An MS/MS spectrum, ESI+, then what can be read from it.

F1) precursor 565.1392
m/z:115.037 int:29 / m/z:136.062 int:999 ion:C5H6N5+ / m/z:137.068 int:69 / m/z:184.079 int:53 / m/z:249.105 int:29 / m/z:282.009 int:74 / m/z:282.065 int:891 / m/z:283.061 int:133 / m/z:284.066 int:36 / m/z:315.038 int:56 / m/z:377.194 int:44 / m/z:378.053 int:35 / m/z:426.192 int:45 / m/z:430.076 int:40 ion:C17H16N7O3S2+
Which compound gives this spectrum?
Tentative composition C20H25N10O6S2+. It comes off at 2.5 min.
Possible structures for C20H24N10O6S2 [M+H]+ (probability): 0.35 Nc1ncnc2c1ncn2C1OC(CSSCC2OC(n3cnc4c(N)ncnc43)C(O)C2O)C(O)C1O | 0.12 Nc1ncnc2c1ncn2C1OC(CO)C(SSC2C(CO)OC(n3cnc4c(N)ncnc43)C2O)C1O | 0.53 other

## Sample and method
Source given for the study: animalia
Instrument: maXis
Preparation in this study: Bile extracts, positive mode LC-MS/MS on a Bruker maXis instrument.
Method: positive mode LC-MS/MS, maXis
Material: bile
Dataset: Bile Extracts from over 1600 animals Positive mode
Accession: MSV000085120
